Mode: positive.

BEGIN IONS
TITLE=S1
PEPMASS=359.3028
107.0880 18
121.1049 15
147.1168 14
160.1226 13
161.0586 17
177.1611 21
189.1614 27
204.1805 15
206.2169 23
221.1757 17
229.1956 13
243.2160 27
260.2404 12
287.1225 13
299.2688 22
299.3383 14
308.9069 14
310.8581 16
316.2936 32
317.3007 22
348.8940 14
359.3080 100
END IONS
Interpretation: Best ion formula, uncertain: C23H39N2O+. A better scan would help confirm this. Much of the strong signal is not assigned to this ion. Retention time: 6.8 min.

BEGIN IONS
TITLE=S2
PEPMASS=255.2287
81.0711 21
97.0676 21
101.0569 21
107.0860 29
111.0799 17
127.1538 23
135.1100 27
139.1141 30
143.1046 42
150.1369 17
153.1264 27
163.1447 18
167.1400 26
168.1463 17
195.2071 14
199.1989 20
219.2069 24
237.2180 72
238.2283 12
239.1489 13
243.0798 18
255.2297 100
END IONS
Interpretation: Precursor loses H2O to 237.2180, 2 H2O to 219.2069, C2H4O2 to 195.2071. No formula scored well. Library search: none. Retention time: 7.1 min.

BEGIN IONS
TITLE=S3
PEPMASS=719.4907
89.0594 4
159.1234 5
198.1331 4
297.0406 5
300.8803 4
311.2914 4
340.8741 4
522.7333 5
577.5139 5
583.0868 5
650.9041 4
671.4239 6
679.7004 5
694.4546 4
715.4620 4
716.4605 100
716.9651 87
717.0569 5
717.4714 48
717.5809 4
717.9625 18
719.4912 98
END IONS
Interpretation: Best ion formula, uncertain: C36H72NaO12+. Much of the strong signal is not assigned to this ion. Retention time: 7.6 min.

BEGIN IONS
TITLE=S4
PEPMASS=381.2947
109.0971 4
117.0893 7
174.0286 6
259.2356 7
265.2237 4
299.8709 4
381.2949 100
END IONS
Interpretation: Ion formula C21H42NaO4+; adduct and structure open. This ion alone may not settle the call. Retention time: 7.8 min.

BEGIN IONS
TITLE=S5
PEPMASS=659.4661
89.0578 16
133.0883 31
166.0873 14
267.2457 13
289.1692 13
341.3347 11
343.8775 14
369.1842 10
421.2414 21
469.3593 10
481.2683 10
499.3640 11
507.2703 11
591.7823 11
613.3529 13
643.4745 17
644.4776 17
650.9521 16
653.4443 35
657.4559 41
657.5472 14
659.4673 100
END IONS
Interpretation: Best ion formula, uncertain: C34H68NaO10+. This ion alone may not settle the call. Much of the strong signal is not assigned to this ion. Retention time: 8.2 min.

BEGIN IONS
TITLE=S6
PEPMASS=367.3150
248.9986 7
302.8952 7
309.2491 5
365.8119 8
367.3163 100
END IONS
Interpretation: Ion formula C21H44NaO3+; adduct and structure open. This ion alone may not settle the call. Retention time: 8.2 min.

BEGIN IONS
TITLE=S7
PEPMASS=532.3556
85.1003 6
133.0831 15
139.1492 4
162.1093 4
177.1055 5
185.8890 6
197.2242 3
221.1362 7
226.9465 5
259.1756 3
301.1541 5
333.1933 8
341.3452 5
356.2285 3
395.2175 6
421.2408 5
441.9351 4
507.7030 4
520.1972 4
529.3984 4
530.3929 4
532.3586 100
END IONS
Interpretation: Small ions: 139.1492 C10H19+, 85.1003 C6H13+. No formula scored well. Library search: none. Retention time: 8.3 min.

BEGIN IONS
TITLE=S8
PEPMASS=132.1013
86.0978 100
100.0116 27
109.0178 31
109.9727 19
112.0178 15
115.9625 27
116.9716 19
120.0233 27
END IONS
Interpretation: Ion C6H14NO2+, likely [M+H]+ of C6H13NO2; structure open. Much of the strong signal is not assigned to this ion. Retention time: 8.4 min.

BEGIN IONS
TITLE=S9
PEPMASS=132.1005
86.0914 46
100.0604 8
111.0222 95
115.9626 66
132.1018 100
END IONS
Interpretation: Best ion formula, uncertain: C6H14NO2+. A better scan would help confirm this. Much of the strong signal is not assigned to this ion. Retention time: 8.5 min.

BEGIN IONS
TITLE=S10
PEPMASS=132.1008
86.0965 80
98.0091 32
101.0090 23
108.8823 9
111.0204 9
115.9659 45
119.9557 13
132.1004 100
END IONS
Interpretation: Ion C6H14NO2+, likely [M+H]+ of C6H13NO2; structure open. Retention time: 8.5 min.

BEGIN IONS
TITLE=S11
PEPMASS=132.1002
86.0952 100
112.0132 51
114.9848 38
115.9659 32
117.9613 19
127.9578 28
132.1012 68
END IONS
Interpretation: Precursor loses CH2O2 to 86.0952. Small ions: 86.0952 C5H12N+. Commonly read as 86.0952 (leucine or isoleucine immonium), though other structures fit. No formula scored well. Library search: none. Retention time: 8.5 min.

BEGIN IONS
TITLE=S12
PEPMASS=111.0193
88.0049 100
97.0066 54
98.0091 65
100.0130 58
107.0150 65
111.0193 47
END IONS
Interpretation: Best ion formula, uncertain: C2H8O3P+. A better scan would help confirm this. Retention time: 8.6 min.

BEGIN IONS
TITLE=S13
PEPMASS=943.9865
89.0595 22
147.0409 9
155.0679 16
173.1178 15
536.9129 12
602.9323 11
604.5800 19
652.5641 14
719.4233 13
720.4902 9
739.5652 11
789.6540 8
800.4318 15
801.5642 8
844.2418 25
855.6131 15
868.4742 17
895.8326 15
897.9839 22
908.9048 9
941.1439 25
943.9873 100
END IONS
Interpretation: Precursor loses CH2O2 to 897.9839. Small ions: 89.0595 C4H9O2+. Commonly read as 89.0595 (polyethylene glycol unit), though other structures fit. No formula scored well. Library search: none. Retention time: 8.6 min.

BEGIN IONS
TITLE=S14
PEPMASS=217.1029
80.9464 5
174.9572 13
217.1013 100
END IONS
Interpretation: Likely inorganic or metal-containing ion. A better scan would help confirm this. Retention time: 8.7 min.

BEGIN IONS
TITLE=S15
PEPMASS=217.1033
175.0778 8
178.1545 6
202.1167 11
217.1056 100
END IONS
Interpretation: Likely inorganic or metal-containing ion. A better scan would help confirm this. Retention time: 8.7 min.

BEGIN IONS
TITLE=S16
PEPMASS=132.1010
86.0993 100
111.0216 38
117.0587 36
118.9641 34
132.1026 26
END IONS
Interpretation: Best ion formula, uncertain: C6H14NO2+. Retention time: 8.7 min.

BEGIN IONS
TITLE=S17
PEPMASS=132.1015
86.0959 86 C5H12N+ (CH2O2 lost)
100.0107 28
100.9803 15
111.0225 24
116.9678 17
132.1011 100 precursor
END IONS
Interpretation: Ion C6H14NO2+, likely [M+H]+ of C6H13NO2; structure open. Class: Carboxylic acids and derivatives. Retention time: 8.8 min.
Structure candidates for C6H13NO2 [M+H]+, most likely first: Isoleucine, CCC(C)C(N)C(=O)O (0.27) | Leucine, CC(C)CC(N)C(=O)O (0.04) | other (0.69)

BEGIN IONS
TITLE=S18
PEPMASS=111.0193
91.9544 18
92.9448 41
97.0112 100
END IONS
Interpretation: Best ion formula, uncertain: C2H8O3P+. A better scan would help confirm this. Retention time: 8.8 min.

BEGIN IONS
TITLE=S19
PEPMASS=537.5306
97.1040 2
218.9146 2
227.0224 3
254.2472 2
281.2907 20
282.2791 100 C18H36NO+
283.2818 38
284.2701 3
299.3007 30
300.3086 3
309.0940 3
311.3089 3
319.1337 3
499.2865 3
537.5323 75 precursor
END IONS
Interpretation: Tentatively N-[2-(hexadecanoylamino)ethyl]hexadecanamide, CCCCCCCCCCCCCCCC(=O)NCCNC(=O)CCCCCCCCCCCCCCC or a related isomer (C34H68N2O2, [M+H]+). Class: Fatty Acyls. A better scan would help confirm this. Retention time: 8.9 min.
Structure candidates for C34H68N2O2 [M+H]+, most likely first: N-[2-(hexadecanoylamino)ethyl]hexadecanamide, CCCCCCCCCCCCCCCC(=O)NCCNC(=O)CCCCCCCCCCCCCCC (0.59) | other (0.41)

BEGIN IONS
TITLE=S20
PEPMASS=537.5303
281.2928 20 C18H37N2+
281.3368 2
282.2783 100 C18H36NO+
283.2810 17
284.2841 7
299.3051 25 C18H39N2O+
300.3083 7
537.5359 79 precursor
END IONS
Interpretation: Tentatively N-[2-(hexadecanoylamino)ethyl]hexadecanamide, CCCCCCCCCCCCCCCC(=O)NCCNC(=O)CCCCCCCCCCCCCCC or a related isomer (C34H68N2O2, [M+H]+). Class: Fatty Acyls. Retention time: 8.9 min.
Structure candidates for C34H68N2O2 [M+H]+, most likely first: N-[2-(hexadecanoylamino)ethyl]hexadecanamide, CCCCCCCCCCCCCCCC(=O)NCCNC(=O)CCCCCCCCCCCCCCC (0.67) | other (0.33)

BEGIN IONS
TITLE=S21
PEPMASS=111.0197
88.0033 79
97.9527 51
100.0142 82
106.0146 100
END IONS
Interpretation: Best ion formula, uncertain: C2H8O3P+. A better scan would help confirm this. Retention time: 8.9 min.

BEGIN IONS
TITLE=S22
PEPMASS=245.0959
124.0748 23 C7H10NO+ (C3H7NO2S lost)
162.0961 36 C7H16NOS+ (C3HNO2 lost)
169.9759 7
245.0960 100 precursor
END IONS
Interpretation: Best ion formula, uncertain: C10H17N2O3S+. Retention time: 8.9 min.

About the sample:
Source: Homo sapiens
Mass spectrometer: maXis
Extract: ethanol-water 1:1
Material: facial skin swab
Method: C18 reverse phase, ESI positive, maXis
Clinical group: healthy
Dataset: Shiseido skin samples
Keywords: skin, beauty products
MassIVE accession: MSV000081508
